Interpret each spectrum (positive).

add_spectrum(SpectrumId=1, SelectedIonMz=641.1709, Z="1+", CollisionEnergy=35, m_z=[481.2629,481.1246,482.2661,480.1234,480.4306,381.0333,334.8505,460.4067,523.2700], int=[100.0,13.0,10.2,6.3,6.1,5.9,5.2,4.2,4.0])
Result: Ion formula probably C28H33O17+. A better scan would help confirm this. Some main peaks are unassigned, so the spectrum may be mixed. Elutes at 37.5 min.

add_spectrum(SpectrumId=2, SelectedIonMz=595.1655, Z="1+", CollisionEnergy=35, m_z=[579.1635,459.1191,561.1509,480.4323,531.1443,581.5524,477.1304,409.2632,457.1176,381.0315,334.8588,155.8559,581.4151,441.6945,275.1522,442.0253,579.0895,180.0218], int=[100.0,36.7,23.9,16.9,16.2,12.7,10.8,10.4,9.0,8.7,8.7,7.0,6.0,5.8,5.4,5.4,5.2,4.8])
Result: Ion formula probably C27H31O15+. A better scan would help confirm this. Some main peaks are unassigned, so the spectrum may be mixed. Elutes at 37.8 min.

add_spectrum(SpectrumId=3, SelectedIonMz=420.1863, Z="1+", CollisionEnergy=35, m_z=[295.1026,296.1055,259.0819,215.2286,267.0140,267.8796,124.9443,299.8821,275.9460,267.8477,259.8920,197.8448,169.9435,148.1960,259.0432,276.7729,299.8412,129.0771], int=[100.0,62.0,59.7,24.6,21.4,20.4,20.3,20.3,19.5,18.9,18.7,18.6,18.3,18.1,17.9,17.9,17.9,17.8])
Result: Ion formula probably C18H30NO10+. Some main peaks are unassigned, so the spectrum may be mixed. Elutes at 38.3 min.

add_spectrum(SpectrumId=4, SelectedIonMz=697.1605, Z="1+", CollisionEnergy=35, m_z=[449.1067,287.0547,535.1077,517.0992,329.0641,480.4394,502.2945], int=[100.0,57.4,34.3,7.1,6.7,6.5,4.2], ion=["C21H21O11+","C15H11O6+","C24H23O14+","C24H21O13+","","",""])
Result: Ion C30H33O19+, likely [M+H]+ of C30H32O19; structure open. Likely class: Flavonoids. Confidence 0.77. Elutes at 38.3 min.

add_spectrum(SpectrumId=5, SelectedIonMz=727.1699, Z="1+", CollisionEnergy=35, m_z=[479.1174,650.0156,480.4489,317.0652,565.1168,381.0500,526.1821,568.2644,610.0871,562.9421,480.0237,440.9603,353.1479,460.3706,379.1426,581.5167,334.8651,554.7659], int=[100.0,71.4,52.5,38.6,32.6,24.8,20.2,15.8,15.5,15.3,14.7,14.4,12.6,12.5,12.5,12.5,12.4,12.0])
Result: Ion formula probably C31H35O20+. Some main peaks are unassigned, so the spectrum may be mixed. Elutes at 38.6 min.

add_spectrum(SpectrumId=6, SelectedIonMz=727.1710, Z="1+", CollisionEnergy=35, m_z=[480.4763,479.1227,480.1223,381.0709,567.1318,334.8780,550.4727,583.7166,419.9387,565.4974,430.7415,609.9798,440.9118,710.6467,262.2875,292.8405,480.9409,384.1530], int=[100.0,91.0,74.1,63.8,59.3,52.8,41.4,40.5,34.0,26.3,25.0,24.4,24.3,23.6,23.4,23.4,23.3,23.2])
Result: Ion formula C31H35O20+; adduct and structure open. A better scan would help confirm this. Some main peaks are unassigned, so the spectrum may be mixed. Elutes at 39.0 min.

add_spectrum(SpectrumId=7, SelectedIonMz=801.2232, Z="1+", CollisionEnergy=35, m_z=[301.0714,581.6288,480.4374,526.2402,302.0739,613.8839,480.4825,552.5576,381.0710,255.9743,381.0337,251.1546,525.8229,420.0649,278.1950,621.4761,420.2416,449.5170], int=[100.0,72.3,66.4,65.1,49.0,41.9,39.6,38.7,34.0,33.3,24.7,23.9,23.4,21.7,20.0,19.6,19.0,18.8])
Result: Ion formula probably C38H41O19+. Some main peaks are unassigned, so the spectrum may be mixed. Elutes at 39.2 min.

add_spectrum(SpectrumId=8, SelectedIonMz=697.1604, Z="1+", CollisionEnergy=35, m_z=[535.1088,454.2557,453.2531,565.1222,449.1108,287.0564,502.2936,650.0673,429.8346,499.1014,209.9147,534.9182,627.2355,581.7440,627.3559,649.9300,302.9210,409.2929], int=[100.0,37.5,14.1,13.2,13.0,12.8,9.6,7.9,7.0,6.8,6.5,5.8,5.3,5.1,5.0,5.0,5.0,4.6], ion=["C24H23O14+","","","","","","","","","C28H19O9+","","","","","","","",""])
Result: Ion formula probably C30H33O19+. Confidence 0.81. Elutes at 39.8 min.
Chance of each structure for C30H33O19 [M]+: Cyanidin 3-(6''-malonylglucoside)-5-glucoside, O=C(O)CC(=O)OCC1OC(Oc2cc3c(OC4OC(CO)C(O)C(O)C4O)cc(O)cc3[o+]c2-c2ccc(O)c(O)c2)C(O)C(O)C1O 13%; O=C(O)CC(=O)OCC1OC(Oc2cc3c(O)cc(O)cc3[o+]c2-c2ccc(O)c(OC3OC(CO)C(O)C(O)C3O)c2)C(O)C(O)C1O 4%; not listed 83%

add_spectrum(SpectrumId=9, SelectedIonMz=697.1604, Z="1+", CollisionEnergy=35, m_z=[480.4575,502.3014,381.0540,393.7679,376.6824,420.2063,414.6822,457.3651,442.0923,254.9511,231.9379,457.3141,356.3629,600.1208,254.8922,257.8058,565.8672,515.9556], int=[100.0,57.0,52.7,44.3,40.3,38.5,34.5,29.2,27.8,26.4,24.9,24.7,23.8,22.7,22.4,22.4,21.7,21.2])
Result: Ion formula probably C30H33O19+. A better scan would help confirm this. Some main peaks are unassigned, so the spectrum may be mixed. Elutes at 39.9 min.

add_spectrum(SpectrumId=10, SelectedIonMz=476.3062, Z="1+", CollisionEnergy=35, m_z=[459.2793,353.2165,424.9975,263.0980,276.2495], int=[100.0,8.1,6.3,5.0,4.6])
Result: Losses from the precursor: NH3 to 459.2793. No formula scored well. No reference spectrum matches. Elutes at 40.5 min.

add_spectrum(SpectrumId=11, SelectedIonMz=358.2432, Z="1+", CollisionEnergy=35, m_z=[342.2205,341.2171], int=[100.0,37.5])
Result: Ion formula C15H36NO8+; adduct and structure open. Another ion of the same compound would help confirm this. Some main peaks are unassigned, so the spectrum may be mixed. Elutes at 41.7 min.

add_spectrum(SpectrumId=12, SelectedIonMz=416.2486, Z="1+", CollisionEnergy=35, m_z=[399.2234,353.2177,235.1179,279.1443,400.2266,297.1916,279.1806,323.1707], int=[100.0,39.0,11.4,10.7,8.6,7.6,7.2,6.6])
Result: Losses from the precursor: NH3 to 399.2234. Tentative formulas, best first: C17H38NO10+, score 0.89. If right, neutral C17H34O10, [M+NH4]+. If C17H38NO10+: fragments: 399.2234 C17H35O10+, 353.2177 C16H33O8+, 323.1707 C14H27O8+, 297.1916 C13H29O7+, 279.1806 C13H27O6+. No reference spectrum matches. Elutes at 44.0 min.

add_spectrum(SpectrumId=13, SelectedIonMz=446.2957, Z="1+", CollisionEnergy=35, m_z=[429.2690,430.2726,341.2166,147.1013,265.1643,177.1119,309.1905,191.1276,221.1382,385.2429,323.2062,235.1538,279.1800,342.2201,297.1908], int=[100.0,44.1,17.2,13.3,12.5,11.7,9.6,8.8,8.0,7.3,6.2,6.0,5.6,5.2,4.0], ion=["C19H41O10+ (NH3 lost)","","C15H33O8+","C7H15O3+","","C8H17O4+","","C9H19O4+","C10H21O5+","C17H37O9+ (C2H7NO lost)","","C11H23O5+","","","C13H29O7+"])
Result: Ion formula probably C19H44NO10+. Another ion of the same compound would help confirm this. Confidence 0.81. Elutes at 44.1 min.

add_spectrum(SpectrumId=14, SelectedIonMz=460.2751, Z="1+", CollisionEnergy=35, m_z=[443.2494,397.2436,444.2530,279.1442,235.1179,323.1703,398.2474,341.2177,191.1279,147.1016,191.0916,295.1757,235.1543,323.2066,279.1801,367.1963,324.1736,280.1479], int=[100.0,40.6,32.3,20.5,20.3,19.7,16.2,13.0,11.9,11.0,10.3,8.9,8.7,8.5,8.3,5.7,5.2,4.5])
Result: Losses from the precursor: NH3 to 443.2494. No formula scored well. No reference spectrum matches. Elutes at 45.0 min.

add_spectrum(SpectrumId=15, SelectedIonMz=490.3219, Z="1+", CollisionEnergy=35, m_z=[473.2951,474.2990,385.2428,309.1905,265.1644,177.1119,353.2164,429.2692,221.1381], int=[100.0,37.4,8.0,6.8,6.0,5.0,4.6,4.6,4.1], ion=["C21H45O11+ (NH3 lost)","","C17H37O9+","","C12H25O6+","C8H17O4+","","C19H41O10+ (C2H7NO lost)","C10H21O5+"])
Result: Ion formula probably C21H48NO11+. Another ion of the same compound would help confirm this. Confidence 0.62. Elutes at 45.0 min.

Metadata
Listed for the study as a whole: Petroselinum crispum, blank sample
MS platform: LTQ-FT (Thermo Fisher Scientific)
Run details: tissue: shoot; organism: Petroselinum crispum; treatment: greenhouse grown; cultivar: Paramount
Project: LC-MS analysis of parsley
